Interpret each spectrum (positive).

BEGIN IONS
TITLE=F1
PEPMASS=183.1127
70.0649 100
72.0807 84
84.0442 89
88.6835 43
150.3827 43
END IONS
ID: The ion is C9H15N2O2+. (p = 0.99) The spectrum may be mixed. RT 35 s. Collision energy 50.
Annotated peaks: m/z 70.0649 C4H8N+; m/z 72.0807 C4H10N+; m/z 84.0442 C4H6NO+

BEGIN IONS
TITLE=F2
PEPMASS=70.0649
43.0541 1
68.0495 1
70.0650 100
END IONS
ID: The ion is C4H8N+. (p = 0.99). RT 35 s. Collision energy 50.
Annotated peaks: m/z 43.0541 C3H7+; m/z 70.0650 precursor

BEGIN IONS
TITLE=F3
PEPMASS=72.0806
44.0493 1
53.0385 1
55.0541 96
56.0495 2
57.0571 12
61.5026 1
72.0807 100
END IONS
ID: The ion is C4H10N+. Possibly formed in the source. (p = 1.00). RT 35 s. Collision energy 50.
Annotated peaks: m/z 55.0541 C4H7+; m/z 72.0807 precursor

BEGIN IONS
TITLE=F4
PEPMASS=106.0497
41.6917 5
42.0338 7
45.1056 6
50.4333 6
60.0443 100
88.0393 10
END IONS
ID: Tentatively SERINE, NC(CO)C(=O)O or a related isomer (C3H7NO3, [M+H]+). Likely class: Carboxylic acids and derivatives. (p = 0.53). RT 35 s. Collision energy 50.
Annotated peaks: m/z 42.0338 C2H4N+; m/z 60.0443 C2H6NO+; m/z 88.0393 C3H6NO2+
Possible structures for C3H7NO3 [M+H]+ (probability): 42% SERINE, NC(CO)C(=O)O; 58% not listed

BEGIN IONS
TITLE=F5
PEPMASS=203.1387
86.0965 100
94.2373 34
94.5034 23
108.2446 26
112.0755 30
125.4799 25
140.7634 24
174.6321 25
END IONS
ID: The ion is C9H19N2O3+. A better scan would help confirm this. Much of the strong signal is not assigned to this ion. RT 36 s. Collision energy 50.

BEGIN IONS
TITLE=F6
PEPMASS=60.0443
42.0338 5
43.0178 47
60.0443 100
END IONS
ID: The ion is C2H6NO+. Likely class: Carboximidic acids and derivatives. Possibly formed in the source. (p = 1.00). RT 36 s. Collision energy 50.
Annotated peaks: m/z 42.0338 C2H4N+; m/z 43.0178 C2H3O+; m/z 60.0443 precursor

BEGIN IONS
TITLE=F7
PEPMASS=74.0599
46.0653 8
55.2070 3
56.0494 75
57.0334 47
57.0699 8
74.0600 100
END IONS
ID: Ion C3H8NO+, likely [M+H]+ of C3H7NO; structure open. (p = 0.89). RT 36 s. Collision energy 50.
Annotated peaks: m/z 46.0653 C2H8N+; m/z 56.0494 C3H6N+; m/z 57.0334 C3H5O+; m/z 74.0600 precursor
Possible structures for C3H7NO [M+H]+ (probability): 39% Aminoacetone, CC(=O)CN; 9% Propanamide, CCC(N)=O; 3% 2-aminoprop-2-en-1-ol, C=C(N)CO; 49% not listed

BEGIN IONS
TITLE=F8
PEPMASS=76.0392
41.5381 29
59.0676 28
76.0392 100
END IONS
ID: Tentative composition C2H6NO2+. A better scan would help confirm this. RT 36 s. Collision energy 50.

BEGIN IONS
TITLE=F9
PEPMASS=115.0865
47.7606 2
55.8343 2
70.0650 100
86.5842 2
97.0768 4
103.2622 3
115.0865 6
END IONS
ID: The ion is C5H11N2O+. Likely class: Carboxylic acids and derivatives. (p = 1.00). RT 36 s. Collision energy 50.
Annotated peaks: m/z 70.0650 C4H8N+; m/z 115.0865 precursor
Possible structures (probability): 18% 3-aminopiperidin-2-one, NC1CCCNC1=O as [M+H]+; 18% Ornithine, NCCCC(N)C(=O)O as [M+H-H2O]+; 7% prolinamide, NC(=O)C1CCCN1 as [M+H]+; 57% not listed

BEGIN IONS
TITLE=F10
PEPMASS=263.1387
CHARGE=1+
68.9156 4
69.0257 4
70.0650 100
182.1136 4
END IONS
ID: Tentative composition C14H19N2O3+. (p = 0.51). RT 36 s. Collision energy 50.
Annotated peaks: m/z 70.0650 C4H8N+
Possible structures for C14H18N2O3 [M+H]+ (probability): 29% Prolylyphenylalanine, O=C(O)C(Cc1ccccc1)NC(=O)C1CCCN1; 71% not listed

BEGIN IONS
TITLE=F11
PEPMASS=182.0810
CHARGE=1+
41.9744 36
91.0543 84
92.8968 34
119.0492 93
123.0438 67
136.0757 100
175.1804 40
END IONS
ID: Likely Tyrosine, NC(Cc1ccc(O)cc1)C(=O)O (C9H11NO3, [M+H]+). Likely class: Carboxylic acids and derivatives. (p = 0.88). RT 36 s. Collision energy 50.
Annotated peaks: m/z 91.0543 C7H7+ benzyl/tropylium; m/z 119.0492 C8H7O+; m/z 123.0438 C7H7O2+; m/z 136.0757 C8H10NO+ tyrosine immonium
Possible structures for C9H11NO3 [M+H]+ (probability): 88% Tyrosine, NC(Cc1ccc(O)cc1)C(=O)O; 12% not listed

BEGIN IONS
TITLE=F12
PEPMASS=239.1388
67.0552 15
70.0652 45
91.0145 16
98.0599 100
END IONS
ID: Ion C12H19N2O3+, likely [M+H]+ of C12H18N2O3; structure open. (p = 0.72). RT 36 s. Collision energy 50.
Annotated peaks: m/z 67.0552 C5H7+; m/z 70.0652 C4H8N+; m/z 98.0599 C5H8NO+

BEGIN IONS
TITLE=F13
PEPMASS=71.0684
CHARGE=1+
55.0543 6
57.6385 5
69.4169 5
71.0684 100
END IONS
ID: The ion is C4H8N+. What was isolated is the M+1 isotope of that ion. RT 37 s. Collision energy 50.

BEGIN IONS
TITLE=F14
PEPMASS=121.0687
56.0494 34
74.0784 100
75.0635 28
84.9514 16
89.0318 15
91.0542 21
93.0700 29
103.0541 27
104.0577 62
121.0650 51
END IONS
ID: The ion is C4H10NO3+. What was isolated is the M+1 isotope of that ion. The spectrum may be mixed. RT 37 s. Collision energy 50.

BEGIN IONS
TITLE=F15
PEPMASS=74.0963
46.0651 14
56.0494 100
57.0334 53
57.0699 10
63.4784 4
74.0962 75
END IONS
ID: Ion C4H12N+, likely [M+H]+ of C4H11N; structure open. The spectrum may be mixed. RT 38 s. Collision energy 50.

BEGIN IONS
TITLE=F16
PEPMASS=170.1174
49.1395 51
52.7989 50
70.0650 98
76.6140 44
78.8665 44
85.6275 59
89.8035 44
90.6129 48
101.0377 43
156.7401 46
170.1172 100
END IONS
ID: The ion is C9H16NO2+. Much of the strong signal is not assigned to this ion. RT 38 s. Collision energy 50.

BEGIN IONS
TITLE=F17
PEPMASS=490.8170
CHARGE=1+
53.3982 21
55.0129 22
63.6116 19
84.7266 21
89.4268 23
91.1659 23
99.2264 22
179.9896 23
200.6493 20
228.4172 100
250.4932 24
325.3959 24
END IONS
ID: Reads as inorganic or metal-containing ion. A better scan would help confirm this. (p = 0.78). RT 38 s. Collision energy 50.

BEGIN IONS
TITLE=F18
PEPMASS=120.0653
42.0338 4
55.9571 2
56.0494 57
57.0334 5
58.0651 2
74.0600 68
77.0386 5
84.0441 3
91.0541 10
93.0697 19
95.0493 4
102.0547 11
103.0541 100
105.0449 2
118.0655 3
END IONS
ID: The ion is C4H10NO3+. Likely class: Carboxylic acids and derivatives. (p = 1.00). RT 39 s. Collision energy 50.
Annotated peaks: m/z 56.0494 C3H6N+; m/z 57.0334 C3H5O+; m/z 74.0600 C3H8NO+; m/z 102.0547 C4H8NO2+

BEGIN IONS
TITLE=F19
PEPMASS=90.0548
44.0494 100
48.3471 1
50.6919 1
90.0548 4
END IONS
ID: Ion C3H8NO2+, likely [M+H]+ of C3H7NO2; structure open. A better scan would help confirm this. (p = 0.78). RT 39 s. Collision energy 50.
Annotated peaks: m/z 44.0494 C2H6N+; m/z 90.0548 precursor
Possible structures for C3H7NO2 [M+H]+ (probability): 33% Sarcosine, CNCC(=O)O; 67% not listed

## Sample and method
Sample origin: Escherichia coli
MS platform: Thermo Orbitrap Exploris 240
Sample metadata: material: culture supernatant; dose: 4x MIC; time: 0 h; strain: clinical isolate
Data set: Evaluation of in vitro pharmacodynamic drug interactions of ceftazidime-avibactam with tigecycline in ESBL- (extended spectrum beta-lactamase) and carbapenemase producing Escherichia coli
